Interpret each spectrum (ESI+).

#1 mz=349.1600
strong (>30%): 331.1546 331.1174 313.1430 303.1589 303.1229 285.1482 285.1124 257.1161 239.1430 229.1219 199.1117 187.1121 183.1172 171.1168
Small ions: 171.1168 C13H15+. RT 306 s.

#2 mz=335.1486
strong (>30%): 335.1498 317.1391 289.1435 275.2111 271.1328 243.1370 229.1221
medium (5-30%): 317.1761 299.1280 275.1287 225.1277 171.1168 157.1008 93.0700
The ion is C18H23O6+. RT 307 s.
Peak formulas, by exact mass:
  93.0700 = C7H9+
  157.1008 = C12H13+
  171.1168 = C13H15+
  225.1277 = C16H17O+
  229.1221 = C15H17O2+
  243.1370 = C16H19O2+ (C2H4O4 lost)
  271.1328 = C17H19O3+ (CH2O2 + H2O lost)
  275.1287 = C16H19O4+ (C2H4O2 lost)
  289.1435 = C17H21O4+ (CH2O2 lost)
  299.1280 = C18H19O4+ (2 H2O lost)
  317.1391 = C18H21O5+ (H2O lost)
  335.1498 = C18H23O6+ (precursor)

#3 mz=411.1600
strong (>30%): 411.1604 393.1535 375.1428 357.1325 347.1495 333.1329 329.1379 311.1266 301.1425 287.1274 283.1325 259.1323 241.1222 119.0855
Reads as metal adduct ion. RT 308 s.

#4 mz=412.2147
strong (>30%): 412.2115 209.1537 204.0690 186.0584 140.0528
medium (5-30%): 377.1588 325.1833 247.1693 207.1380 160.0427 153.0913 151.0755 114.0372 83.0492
Formula candidates: C21H34NO5S+ (score 0.63, explains 90%). If C21H34NO5S+: main product ions: 325.1833 C18H29O3S+, 247.1693 C16H23O2+, 209.1537 C13H21O2+, 207.1380 C13H19O2+, 204.0690 C8H14NO3S+, 186.0584 C8H12NO2S+, 160.0427 C6H10NO2S+, 153.0913 C9H13O2+, 151.0755 C9H11O2+, 140.0528 C7H10NS+, 114.0372 C5H8NS+, 83.0492 C5H7O+. RT 308 s.

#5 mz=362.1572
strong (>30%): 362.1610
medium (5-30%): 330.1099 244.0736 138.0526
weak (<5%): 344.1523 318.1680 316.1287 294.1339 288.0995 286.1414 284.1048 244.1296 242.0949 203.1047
Neutral losses: CO2 to 318.1680. RT 309 s.

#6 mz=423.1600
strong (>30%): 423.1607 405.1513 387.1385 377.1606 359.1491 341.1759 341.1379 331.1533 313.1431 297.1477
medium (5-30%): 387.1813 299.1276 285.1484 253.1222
Reads as calcium adduct ion (CaC16H33NO7S+). A better scan would help confirm this. RT 311 s.

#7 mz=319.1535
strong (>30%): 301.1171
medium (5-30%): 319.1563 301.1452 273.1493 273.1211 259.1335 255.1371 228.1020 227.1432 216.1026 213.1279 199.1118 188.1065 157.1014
Likely formula C18H22O5 ([M+H]+, ion C18H23O5+). Much of the strong signal is not assigned to this ion. RT 311 s.

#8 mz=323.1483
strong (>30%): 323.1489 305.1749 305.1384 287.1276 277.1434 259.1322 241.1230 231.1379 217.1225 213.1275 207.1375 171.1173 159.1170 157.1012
Likely formula C17H22O6 ([M+H]+, ion C17H23O6+). RT 311 s.
Peak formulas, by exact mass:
  157.1012 = C12H13+
  159.1170 = C12H15+
  171.1173 = C13H15+
  207.1375 = C13H19O2+
  213.1275 = C15H17O+
  217.1225 = C14H17O2+
  231.1379 = C15H19O2+ (C2H4O4 lost)
  241.1230 = C16H17O2+ (CH6O4 lost)
  259.1322 = C16H19O3+ (CH2O2 + H2O lost)
  277.1434 = C16H21O4+ (CH2O2 lost)
  287.1276 = C17H19O4+ (2 H2O lost)
  305.1384 = C17H21O5+ (H2O lost)
  323.1489 = C17H23O6+ (precursor)

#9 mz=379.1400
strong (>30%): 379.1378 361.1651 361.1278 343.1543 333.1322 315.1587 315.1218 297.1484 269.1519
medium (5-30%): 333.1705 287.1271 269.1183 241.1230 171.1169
The ion is C19H23O8+. RT 312 s.
Peak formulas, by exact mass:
  171.1169 = C13H15+
  241.1230 = C16H17O2+
  269.1183 = C17H17O3+
  287.1271 = C17H19O4+ (C2H4O4 lost)
  315.1218 = C18H19O5+ (CH2O2 + H2O lost)
  333.1322 = C18H21O6+ (CH2O2 lost)
  361.1278 = C19H21O7+ (H2O lost)
  379.1378 = C19H23O8+ (precursor)

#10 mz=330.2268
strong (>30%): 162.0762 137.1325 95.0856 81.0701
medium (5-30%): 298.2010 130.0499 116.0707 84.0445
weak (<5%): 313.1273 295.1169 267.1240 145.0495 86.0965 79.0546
Likely formula C17H31NO5 ([M+H]+, ion C17H32NO5+). RT 312 s.
Peak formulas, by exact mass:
  81.0701 = C6H9+
  84.0445 = C4H6NO+
  95.0856 = C7H11+
  116.0707 = C5H10NO2+
  130.0499 = C5H8NO3+
  137.1325 = C10H17+
  145.0495 = C6H9O4+
  162.0762 = C6H12NO4+
  298.2010 = C16H28NO4+ (CH4O lost)

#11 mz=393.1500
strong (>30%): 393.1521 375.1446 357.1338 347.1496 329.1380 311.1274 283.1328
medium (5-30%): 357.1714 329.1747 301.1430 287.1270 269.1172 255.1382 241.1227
Reads as calcium adduct ion (CaC15H31NO6S+). RT 313 s.

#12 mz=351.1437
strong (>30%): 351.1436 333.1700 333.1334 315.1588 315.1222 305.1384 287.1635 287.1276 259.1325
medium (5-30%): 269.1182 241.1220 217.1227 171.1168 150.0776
Likely formula C18H22O7 ([M+H]+, ion C18H23O7+). RT 313 s.
Peak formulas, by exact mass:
  171.1168 = C13H15+
  217.1227 = C14H17O2+
  241.1220 = C16H17O2+
  259.1325 = C16H19O3+ (C2H4O4 lost)
  269.1182 = C17H17O3+ (CH6O4 lost)
  287.1276 = C17H19O4+ (CH2O2 + H2O lost)
  305.1384 = C17H21O5+ (CH2O2 lost)
  315.1222 = C18H19O5+ (2 H2O lost)
  333.1334 = C18H21O6+ (H2O lost)
  351.1436 = C18H23O7+ (precursor)

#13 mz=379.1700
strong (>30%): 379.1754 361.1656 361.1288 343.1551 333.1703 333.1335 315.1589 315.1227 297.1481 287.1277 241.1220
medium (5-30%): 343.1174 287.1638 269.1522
Reads as calcium adduct ion (CaC15H33NO5S+). RT 317 s.

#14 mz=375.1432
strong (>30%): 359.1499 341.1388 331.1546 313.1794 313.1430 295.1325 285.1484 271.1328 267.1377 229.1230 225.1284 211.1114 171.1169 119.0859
Tentative composition C18H24NaO7+. Another ion of the same compound would help confirm this. RT 317 s.
Peak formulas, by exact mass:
  119.0859 = C9H11+
  171.1169 = C13H15+
  211.1114 = C15H15O+
  225.1284 = C16H17O+
  229.1230 = C15H17O2+
  271.1328 = C17H19O3+

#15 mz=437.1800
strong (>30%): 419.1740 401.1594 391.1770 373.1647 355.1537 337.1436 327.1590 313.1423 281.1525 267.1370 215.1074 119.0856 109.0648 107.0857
Likely formula C22H28O9 ([M+H]+, ion C22H29O9+). RT 317 s.
Peak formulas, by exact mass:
  107.0857 = C8H11+
  109.0648 = C7H9O+
  119.0856 = C9H11+
  215.1074 = C14H15O2+
  267.1370 = C18H19O2+
  281.1525 = C19H21O2+
  313.1423 = C19H21O4+
  327.1590 = C20H23O4+
  337.1436 = C21H21O4+
  355.1537 = C21H23O5+ (CH6O4 lost)
  373.1647 = C21H25O6+ (CH2O2 + H2O lost)
  391.1770 = C21H27O7+ (CH2O2 lost)
  401.1594 = C22H25O7+ (2 H2O lost)

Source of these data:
Source given for the study: environmental samples
MS platform: Q Exactive
Study design: Non-targeted LC-MS/MS of solid-phase extracted (PPL) dissolved organic matter from marine community metabolomes of the California Current Ecosystem. The runs are field samples along a cruise, with blanks and QC runs; no experimental contrast is designed.
Sample: extract: PPL solid-phase extraction, methanol elution; latitude and longitude as deposited: 34.85 N, 121.58 W; material: seawater dissolved organic matter; method: C18 reverse phase, positive ESI, Q Exactive
Dataset: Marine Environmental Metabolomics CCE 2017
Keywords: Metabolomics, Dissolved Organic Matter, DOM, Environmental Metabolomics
